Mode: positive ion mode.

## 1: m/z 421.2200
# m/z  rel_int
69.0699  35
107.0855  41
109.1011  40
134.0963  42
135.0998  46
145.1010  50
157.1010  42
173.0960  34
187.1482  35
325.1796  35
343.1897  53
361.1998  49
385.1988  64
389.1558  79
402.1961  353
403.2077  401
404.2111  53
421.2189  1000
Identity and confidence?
Likely formula C21H34O7 ([M+Na]+, ion C21H34NaO7+). Estimated probability 0.73. Elutes at 278 s.
Peak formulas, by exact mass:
421.2189: precursor
403.2077: C21H32NaO6+ (H2O lost)
361.1998: C21H29O5+ (H5NaO2 lost)
343.1897: C21H27O4+ (H7NaO3 lost)
325.1796: C21H25O3+ (H9NaO4 lost)
187.1482: C14H19+
173.0960: C12H13O+
157.1010: C12H13+
145.1010: C11H13+
109.1011: C8H13+
107.0855: C8H11+
69.0699: C5H9+

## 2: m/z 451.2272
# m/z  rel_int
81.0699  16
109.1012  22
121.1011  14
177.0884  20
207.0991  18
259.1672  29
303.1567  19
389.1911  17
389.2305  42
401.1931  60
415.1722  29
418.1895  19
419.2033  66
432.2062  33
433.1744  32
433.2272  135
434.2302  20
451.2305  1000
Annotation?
Small ions: 109.1012 C8H13+, 81.0699 C6H9+. Elutes at 278 s.

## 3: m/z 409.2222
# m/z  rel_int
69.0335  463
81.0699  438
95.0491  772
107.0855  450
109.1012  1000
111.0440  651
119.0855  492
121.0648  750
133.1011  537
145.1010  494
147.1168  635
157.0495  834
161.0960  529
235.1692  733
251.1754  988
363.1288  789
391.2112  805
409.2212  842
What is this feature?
Likely formula C22H32O7 ([M+H]+, ion C22H33O7+). Estimated probability 0.81. Elutes at 279 s.
Peak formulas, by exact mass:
409.2212: precursor
391.2112: C22H31O6+ (H2O lost)
235.1692: C15H23O2+
161.0960: C11H13O+
157.0495: C7H9O4+
147.1168: C11H15+
145.1010: C11H13+
133.1011: C10H13+
121.0648: C8H9O+
119.0855: C9H11+
111.0440: C6H7O2+
109.1012: C8H13+
107.0855: C8H11+
95.0491: C6H7O+
81.0699: C6H9+
69.0335: C4H5O+

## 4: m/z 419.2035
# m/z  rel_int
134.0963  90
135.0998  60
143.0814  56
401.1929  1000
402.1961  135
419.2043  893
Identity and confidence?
Likely formula C21H32O7 ([M+Na]+, ion C21H32NaO7+). Estimated probability 0.86. Elutes at 281 s.
Peak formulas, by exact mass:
419.2043: precursor
401.1929: C21H30NaO6+ (H2O lost)

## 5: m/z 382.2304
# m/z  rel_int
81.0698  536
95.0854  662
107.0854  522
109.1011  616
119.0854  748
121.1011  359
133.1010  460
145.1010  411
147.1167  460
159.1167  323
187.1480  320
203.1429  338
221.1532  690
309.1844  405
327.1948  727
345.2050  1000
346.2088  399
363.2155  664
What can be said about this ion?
Likely formula C21H32O6 ([M+H]+, ion C21H33O6+). The selected precursor is its M+1 isotope peak. Estimated probability 0.74. Elutes at 283 s.

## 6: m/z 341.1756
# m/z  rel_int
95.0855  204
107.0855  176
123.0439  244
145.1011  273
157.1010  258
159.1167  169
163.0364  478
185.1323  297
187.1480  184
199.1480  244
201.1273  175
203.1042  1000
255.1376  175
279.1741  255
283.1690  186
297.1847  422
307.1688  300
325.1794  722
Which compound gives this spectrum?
Small ions: 159.1167 C12H15+, 157.1010 C12H13+, 145.1011 C11H13+, 123.0439 C7H7O2+, 107.0855 C8H11+, 95.0855 C7H11+. Elutes at 283 s.

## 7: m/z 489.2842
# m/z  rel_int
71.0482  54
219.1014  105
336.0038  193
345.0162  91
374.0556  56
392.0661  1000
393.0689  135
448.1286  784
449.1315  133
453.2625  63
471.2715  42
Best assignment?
Tentative composition C28H41O7+. This scan alone may not settle the call. Some main peaks are unassigned, so the spectrum may be mixed. Elutes at 284 s.

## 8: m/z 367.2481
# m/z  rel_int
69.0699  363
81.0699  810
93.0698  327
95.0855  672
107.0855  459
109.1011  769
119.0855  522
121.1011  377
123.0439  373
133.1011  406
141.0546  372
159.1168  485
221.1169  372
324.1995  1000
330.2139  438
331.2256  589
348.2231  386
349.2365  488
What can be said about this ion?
Composition C21H35O5+; not identified further. Estimated probability 1.00. Elutes at 288 s.
Peak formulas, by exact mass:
349.2365: C21H33O4+ (H2O lost)
331.2256: C21H31O3+ (2 H2O lost)
221.1169: C13H17O3+
159.1168: C12H15+
141.0546: C7H9O3+
133.1011: C10H13+
123.0439: C7H7O2+
119.0855: C9H11+
109.1011: C8H13+
107.0855: C8H11+
95.0855: C7H11+
93.0698: C7H9+
81.0699: C6H9+
69.0699: C5H9+

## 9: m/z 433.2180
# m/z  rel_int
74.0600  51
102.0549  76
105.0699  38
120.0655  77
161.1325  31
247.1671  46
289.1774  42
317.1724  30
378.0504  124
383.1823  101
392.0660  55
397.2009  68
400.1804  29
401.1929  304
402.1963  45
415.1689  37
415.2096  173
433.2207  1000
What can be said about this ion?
Likely formula C22H34O7 ([M+Na]+, ion C22H34NaO7+). Estimated probability 0.86. Elutes at 295 s.
Peak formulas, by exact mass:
433.2207: precursor
415.2096: C22H32NaO6+ (H2O lost)
401.1929: C21H30NaO6+ (CH4O lost)
317.1724: C17H26NaO4+
289.1774: C16H26NaO3+
247.1671: C14H24NaO2+
161.1325: C12H17+
105.0699: C8H9+

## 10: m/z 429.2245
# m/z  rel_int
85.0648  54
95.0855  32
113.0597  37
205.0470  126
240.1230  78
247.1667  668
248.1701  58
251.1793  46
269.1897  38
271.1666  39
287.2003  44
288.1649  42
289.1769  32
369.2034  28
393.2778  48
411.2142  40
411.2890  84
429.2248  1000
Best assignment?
Tentative composition C23H34NaO6+. Estimated probability 0.71. Elutes at 297 s.
Peak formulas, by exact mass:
429.2248: precursor
411.2142: C23H32NaO5+ (H2O lost)
369.2034: C21H30NaO4+ (C2H4O2 lost)
289.1769: C16H26NaO3+
287.2003: C19H27O2+
271.1666: C16H24NaO2+
269.1897: C19H25O+
251.1793: C19H23+
247.1667: C14H24NaO2+
205.0470: C9H10NaO4+
113.0597: C6H9O2+
95.0855: C7H11+
85.0648: C5H9O+

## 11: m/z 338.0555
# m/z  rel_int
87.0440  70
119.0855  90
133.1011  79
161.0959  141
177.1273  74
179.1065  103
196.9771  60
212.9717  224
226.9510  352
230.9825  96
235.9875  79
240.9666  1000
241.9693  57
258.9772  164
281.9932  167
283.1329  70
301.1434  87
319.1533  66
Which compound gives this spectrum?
Likely inorganic or metal-containing ion. Estimated probability 0.80. Elutes at 298 s.

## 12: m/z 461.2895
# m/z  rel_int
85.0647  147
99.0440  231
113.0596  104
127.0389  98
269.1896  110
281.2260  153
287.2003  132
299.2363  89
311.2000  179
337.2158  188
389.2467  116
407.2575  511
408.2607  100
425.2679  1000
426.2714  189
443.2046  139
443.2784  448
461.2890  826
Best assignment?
Tentative composition C27H41O6+. This scan alone may not settle the call. Estimated probability 0.86. Elutes at 298 s.
Peak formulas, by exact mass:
461.2890: precursor
443.2784: C27H39O5+ (H2O lost)
425.2679: C27H37O4+ (2 H2O lost)
407.2575: C27H35O3+ (3 H2O lost)
389.2467: C27H33O2+ (H8O4 lost)
311.2000: C21H27O2+
299.2363: C21H31O+
287.2003: C19H27O2+
281.2260: C21H29+
269.1896: C19H25O+
127.0389: C6H7O3+
113.0596: C6H9O2+
99.0440: C5H7O2+
85.0647: C5H9O+

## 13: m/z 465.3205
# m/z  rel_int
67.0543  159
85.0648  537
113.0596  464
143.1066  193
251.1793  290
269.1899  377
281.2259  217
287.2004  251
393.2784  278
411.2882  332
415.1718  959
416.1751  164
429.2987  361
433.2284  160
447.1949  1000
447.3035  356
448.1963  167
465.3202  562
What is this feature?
Composition C27H45O6+; not identified further. This scan alone may not settle the call. Elutes at 298 s.

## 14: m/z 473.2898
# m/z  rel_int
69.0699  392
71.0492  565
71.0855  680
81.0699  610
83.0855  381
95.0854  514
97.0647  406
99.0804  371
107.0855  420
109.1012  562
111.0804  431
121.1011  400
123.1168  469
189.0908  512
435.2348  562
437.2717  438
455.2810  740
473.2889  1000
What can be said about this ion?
Tentative composition C28H41O6+. Estimated probability 0.81. Elutes at 299 s.
Peak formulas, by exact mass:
473.2889: precursor
189.0908: C12H13O2+
123.1168: C9H15+
111.0804: C7H11O+
109.1012: C8H13+
107.0855: C8H11+
99.0804: C6H11O+
97.0647: C6H9O+
95.0854: C7H11+
83.0855: C6H11+
81.0699: C6H9+
71.0855: C5H11+
71.0492: C4H7O+
69.0699: C5H9+

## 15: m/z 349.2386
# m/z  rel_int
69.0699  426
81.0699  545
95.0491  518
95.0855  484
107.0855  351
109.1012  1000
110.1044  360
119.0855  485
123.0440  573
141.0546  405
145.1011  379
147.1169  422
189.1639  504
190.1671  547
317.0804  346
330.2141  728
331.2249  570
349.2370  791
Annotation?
Tentative composition C21H33O4+. Estimated probability 0.80. Elutes at 303 s.
Peak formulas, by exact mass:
349.2370: precursor
189.1639: C14H21+
147.1169: C11H15+
145.1011: C11H13+
141.0546: C7H9O3+
123.0440: C7H7O2+
119.0855: C9H11+
109.1012: C8H13+
107.0855: C8H11+
95.0855: C7H11+
95.0491: C6H7O+
81.0699: C6H9+
69.0699: C5H9+

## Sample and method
Species: Alternaria
Acquired on: Q Exactive
Material: fungal culture extract
Extract: ethyl acetate
Method: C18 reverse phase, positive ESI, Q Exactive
Time: 3 weeks
Data set: Chemical and Genetic Fungal Diversity
Tags: LCMS, ALTERNARIA
